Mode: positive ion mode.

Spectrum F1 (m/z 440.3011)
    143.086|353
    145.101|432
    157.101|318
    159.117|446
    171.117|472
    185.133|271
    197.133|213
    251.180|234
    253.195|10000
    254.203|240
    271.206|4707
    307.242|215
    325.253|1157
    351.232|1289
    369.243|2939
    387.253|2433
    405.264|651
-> Likely formula C24H38O6 ([M+NH4]+, ion C24H42NO6+). Some main peaks are unassigned, so the spectrum may be mixed. Retention time: 225 s.

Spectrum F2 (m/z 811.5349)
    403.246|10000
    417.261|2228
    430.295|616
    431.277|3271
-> Best ion formula, uncertain: C46H76NaO10+. Retention time: 232 s.
Assigned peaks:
403.246 = C22H36NaO5+
417.261 = C23H38NaO5+
431.277 = C24H40NaO5+

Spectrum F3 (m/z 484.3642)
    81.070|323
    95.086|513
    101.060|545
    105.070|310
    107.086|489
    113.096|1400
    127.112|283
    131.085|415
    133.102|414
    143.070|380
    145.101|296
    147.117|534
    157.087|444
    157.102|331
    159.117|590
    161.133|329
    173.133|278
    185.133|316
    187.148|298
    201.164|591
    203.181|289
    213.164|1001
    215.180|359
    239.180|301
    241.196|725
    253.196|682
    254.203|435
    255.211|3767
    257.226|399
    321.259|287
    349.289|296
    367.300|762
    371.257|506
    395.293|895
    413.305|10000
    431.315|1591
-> [M+NH4]+ of C27H46O6; probably CC(CCCC(CO)C(=O)O)C1CCC2C3C(O)CC4CC(O)CCC4(C)C3CC(O)C12C or a near isomer. Class: Steroids and steroid derivatives. Retention time: 245 s.
Assigned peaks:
95.086 = C7H11+
101.060 = C5H9O2+
107.086 = C8H11+
113.096 = C7H13O+
131.085 = C10H11+
133.102 = C10H13+
147.117 = C11H15+
157.087 = C8H13O3+
159.117 = C12H15+
201.164 = C15H21+
213.164 = C16H21+
241.196 = C18H25+
253.196 = C19H25+
255.211 = C19H27+
367.300 = C26H39O+ (loss of CH11NO5)
371.257 = C24H35O3+ (loss of C3H15NO3)
413.305 = C27H41O3+ (loss of H9NO3)
431.315 = C27H43O4+ (loss of 2 H2O + NH3)
Candidates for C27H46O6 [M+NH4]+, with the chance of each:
CC(CCC(O)C(C)C(=O)O)C1CCC2C3C(O)CC4CC(O)CCC4(C)C3CC(O)C12C, p=0.09
CC(CCCC(CO)C(=O)O)C1CCC2C3C(O)CC4CC(O)CCC4(C)C3CC(O)C12C, p=0.08
CC(CCCC(C)C1CCC2C3C(O)CC4CC(O)CC(O)C4(C)C3CC(O)C12C)C(=O)O, p=0.03
not listed, p=0.80

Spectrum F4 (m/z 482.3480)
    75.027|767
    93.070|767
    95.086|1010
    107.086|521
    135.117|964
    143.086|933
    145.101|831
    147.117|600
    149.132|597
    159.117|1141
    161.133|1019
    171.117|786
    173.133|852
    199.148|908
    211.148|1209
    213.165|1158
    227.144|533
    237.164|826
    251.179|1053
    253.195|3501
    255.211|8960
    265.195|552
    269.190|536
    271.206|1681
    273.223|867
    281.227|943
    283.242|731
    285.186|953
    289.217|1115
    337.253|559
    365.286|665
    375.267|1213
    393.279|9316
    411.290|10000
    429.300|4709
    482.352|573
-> Likely formula C27H44O6 ([M+NH4]+, ion C27H48NO6+). Class: Steroids and steroid derivatives. Retention time: 236 s.
Assigned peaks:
93.070 = C7H9+
95.086 = C7H11+
107.086 = C8H11+
135.117 = C10H15+
143.086 = C11H11+
145.101 = C11H13+
147.117 = C11H15+
159.117 = C12H15+
161.133 = C12H17+
171.117 = C13H15+
173.133 = C13H17+
199.148 = C15H19+
211.148 = C16H19+
213.165 = C16H21+
227.144 = C16H19O+
237.164 = C18H21+
251.179 = C19H23+
253.195 = C19H25+
255.211 = C19H27+
265.195 = C20H25+
273.223 = C19H29O+
289.217 = C19H29O2+ (loss of C8H19NO4)
337.253 = C24H33O+ (loss of C3H15NO5)
365.286 = C26H37O+ (loss of CH11NO5)
393.279 = C27H37O2+ (loss of H11NO4)
411.290 = C27H39O3+ (loss of H9NO3)
429.300 = C27H41O4+ (loss of 2 H2O + NH3)
482.352 = precursor

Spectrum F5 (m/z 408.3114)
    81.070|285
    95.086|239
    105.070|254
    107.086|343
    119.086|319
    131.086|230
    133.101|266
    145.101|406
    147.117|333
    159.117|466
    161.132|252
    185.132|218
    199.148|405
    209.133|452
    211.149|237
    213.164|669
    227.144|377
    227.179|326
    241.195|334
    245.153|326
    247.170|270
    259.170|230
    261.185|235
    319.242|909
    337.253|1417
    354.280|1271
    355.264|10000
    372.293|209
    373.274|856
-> Tentatively 7alpha-hydroxy-3-oxo-5beta-cholan-24-oate, CC(CCC(=O)O)C1CCC2C3C(O)CC4CC(=O)CCC4(C)C3CCC12C or a related isomer (C24H38O4, [M+NH4]+). Class: Steroids and steroid derivatives. Retention time: 232 s.
Assigned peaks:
145.101 = C11H13+
159.117 = C12H15+
199.148 = C15H19+
209.133 = C16H17+ (loss of C8H25NO4)
213.164 = C16H21+ (loss of C8H21NO4)
319.242 = C24H31+ (loss of H11NO4)
337.253 = C24H33O+ (loss of H9NO3)
354.280 = C24H36NO+ (loss of 3 H2O)
355.264 = C24H35O2+ (loss of 2 H2O + NH3)
373.274 = C24H37O3+ (loss of H2O + NH3)
Candidates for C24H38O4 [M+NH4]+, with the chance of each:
Apocholic acid, CC(CCC(=O)O)C1CCC2=C3CCC4CC(O)CCC4(C)C3CC(O)C21C, p=0.30
7alpha-hydroxy-3-oxo-5beta-cholan-24-oate, CC(CCC(=O)O)C1CCC2C3C(O)CC4CC(=O)CCC4(C)C3CCC12C, p=0.12
not listed, p=0.58

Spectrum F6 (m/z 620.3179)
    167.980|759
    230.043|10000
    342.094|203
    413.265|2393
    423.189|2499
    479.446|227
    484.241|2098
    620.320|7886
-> Tentative formulas, best first: C31H46N3O10+, score 0.09. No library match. Retention time: 316 s.

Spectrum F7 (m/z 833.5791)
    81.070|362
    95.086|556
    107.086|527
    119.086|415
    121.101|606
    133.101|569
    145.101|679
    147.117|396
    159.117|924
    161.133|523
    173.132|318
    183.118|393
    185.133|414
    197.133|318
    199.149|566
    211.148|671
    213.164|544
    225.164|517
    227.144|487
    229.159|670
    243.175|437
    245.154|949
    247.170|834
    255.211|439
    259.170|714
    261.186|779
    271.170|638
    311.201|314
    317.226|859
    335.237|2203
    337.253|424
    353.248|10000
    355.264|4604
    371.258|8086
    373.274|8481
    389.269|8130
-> Low-mass fragments fit 161.133 C12H17+, 159.117 C12H15+, 145.101 C11H13+, 133.101 C10H13+, 121.101 C9H13+, 107.086 C8H11+, 95.086 C7H11+. Formula: undetermined. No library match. Retention time: 222 s.

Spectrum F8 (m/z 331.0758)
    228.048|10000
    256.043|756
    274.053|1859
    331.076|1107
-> Best ion formula, uncertain: C16H15N2O4S+. Class: Carboxylic acids and derivatives. Retention time: 223 s.
Assigned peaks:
228.048 = C13H10NOS+ (loss of C3H5NO3)
256.043 = C14H10NO2S+ (loss of C2H5NO2)
274.053 = C14H12NO3S+ (loss of C2H3NO)
331.076 = precursor
Candidates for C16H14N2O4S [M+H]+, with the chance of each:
CC(C(=O)NCC(=O)O)c1ccc2oc(-c3cccs3)nc2c1 (in silico), p=0.12
not listed, p=0.88

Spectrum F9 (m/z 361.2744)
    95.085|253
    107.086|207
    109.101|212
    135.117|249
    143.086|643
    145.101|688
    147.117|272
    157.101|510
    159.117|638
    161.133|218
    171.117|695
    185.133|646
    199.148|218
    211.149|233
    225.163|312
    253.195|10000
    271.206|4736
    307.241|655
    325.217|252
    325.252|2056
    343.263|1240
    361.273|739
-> The ion is C23H37O3+. Some main peaks are unassigned, so the spectrum may be mixed. Retention time: 256 s.

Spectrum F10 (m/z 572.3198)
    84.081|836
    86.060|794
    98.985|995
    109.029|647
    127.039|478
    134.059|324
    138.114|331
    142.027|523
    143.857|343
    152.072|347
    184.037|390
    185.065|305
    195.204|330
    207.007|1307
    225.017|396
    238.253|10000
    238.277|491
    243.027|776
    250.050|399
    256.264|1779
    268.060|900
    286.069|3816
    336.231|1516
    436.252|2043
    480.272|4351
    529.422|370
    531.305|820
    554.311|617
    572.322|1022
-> Low-mass fragments fit 109.029 C6H5O2+, 86.060 C4H8NO+, 84.081 C5H10N+. Formula: undetermined. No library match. Retention time: 304 s.

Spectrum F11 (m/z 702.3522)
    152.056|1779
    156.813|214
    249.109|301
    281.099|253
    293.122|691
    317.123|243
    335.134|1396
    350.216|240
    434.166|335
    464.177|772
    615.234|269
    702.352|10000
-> Likely formula C33H53N5O8S ([M+Na]+, ion C33H53N5NaO8S+). Retention time: 331 s.
Assigned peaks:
152.056 = C4H10NO5+
249.109 = C9H17N2O6+
702.352 = precursor

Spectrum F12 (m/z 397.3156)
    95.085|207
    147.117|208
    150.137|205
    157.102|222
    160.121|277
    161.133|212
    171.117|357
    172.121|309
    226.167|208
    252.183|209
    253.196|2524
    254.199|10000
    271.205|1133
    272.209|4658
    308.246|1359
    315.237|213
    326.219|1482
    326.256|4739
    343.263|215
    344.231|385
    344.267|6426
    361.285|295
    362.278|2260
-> Best ion formula, uncertain: C23H42NO4+. What was isolated is the M+1 isotope of that ion. Retention time: 256 s.

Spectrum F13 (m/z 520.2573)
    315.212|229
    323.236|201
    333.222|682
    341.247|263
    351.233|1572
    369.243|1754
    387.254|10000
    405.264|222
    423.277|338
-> Tentative formulas, best first: C22H45NNaO7P2+, score 0.22. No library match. Retention time: 227 s.

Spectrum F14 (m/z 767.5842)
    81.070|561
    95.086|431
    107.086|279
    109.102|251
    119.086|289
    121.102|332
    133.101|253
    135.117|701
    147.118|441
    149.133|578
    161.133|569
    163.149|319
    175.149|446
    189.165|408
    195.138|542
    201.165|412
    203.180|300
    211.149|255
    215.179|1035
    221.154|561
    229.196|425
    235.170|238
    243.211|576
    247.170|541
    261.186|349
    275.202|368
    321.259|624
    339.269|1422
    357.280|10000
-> Tentatively CC(CCC(=O)OC1CCC2(C)C(CCC3C2CC(O)C2(C)C(C(C)CCC(=O)O)CCC32)C1)C1CCC2C3CCC4CC(O)CCC4(C)C3CC(O)C12C or a related isomer (C48H78O7, [M+H]+). Class: Steroids and steroid derivatives. Retention time: 329 s.
Assigned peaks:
81.070 = C6H9+
95.086 = C7H11+
135.117 = C10H15+
147.118 = C11H15+
149.133 = C11H17+
161.133 = C12H17+
175.149 = C13H19+
189.165 = C14H21+
195.138 = C12H19O2+
215.179 = C16H23+
221.154 = C14H21O2+
229.196 = C17H25+
243.211 = C18H27+
247.170 = C16H23O2+
321.259 = C24H33+
339.269 = C24H35O+
357.280 = C24H37O2+

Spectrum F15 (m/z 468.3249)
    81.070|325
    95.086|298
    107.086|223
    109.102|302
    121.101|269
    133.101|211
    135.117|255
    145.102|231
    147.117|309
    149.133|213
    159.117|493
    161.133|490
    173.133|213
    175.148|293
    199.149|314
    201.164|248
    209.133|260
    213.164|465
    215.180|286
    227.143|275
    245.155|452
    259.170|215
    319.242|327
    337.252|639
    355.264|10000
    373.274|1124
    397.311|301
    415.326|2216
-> Tentative formulas, best first: C26H47NO4P+, score 0.09. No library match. Retention time: 319 s.

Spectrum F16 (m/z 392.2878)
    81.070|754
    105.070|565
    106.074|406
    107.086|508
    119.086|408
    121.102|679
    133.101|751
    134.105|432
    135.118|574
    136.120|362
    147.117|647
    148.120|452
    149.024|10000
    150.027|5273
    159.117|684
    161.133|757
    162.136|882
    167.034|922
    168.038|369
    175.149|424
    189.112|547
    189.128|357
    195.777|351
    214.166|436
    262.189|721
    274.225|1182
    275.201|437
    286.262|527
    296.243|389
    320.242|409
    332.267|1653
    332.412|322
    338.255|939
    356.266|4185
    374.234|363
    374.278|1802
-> The ion is C24H39O4+. What was isolated is the M+1 isotope of that ion. Retention time: 221 s.

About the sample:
Species: Mus musculus
Mass spectrometer: Q Exactive
Preparation in this study: Feces homogenized in 50% MeOH/water 1:10 w/v, dried, resuspended with sulfadimethoxine standard. Kinetex polar C18 UPLC, Q Exactive Orbitrap, positive ESI, data-dependent MS/MS.
Study design: Fecal metabolomics of mice lacking the bile acid regulators Fxr and Shp (double knockout) and wild type, of both sexes, to study sex differences in bile acid excretion and liver cancer risk. Two samples come from mice given a bile acid sequestrant (cholestyramine).
Extract: 50% methanol in water
Method: LC-MS/MS positive mode, Q Exactive, C18
Material: feces
Title: Sex differences in HCC mouse fecal
MassIVE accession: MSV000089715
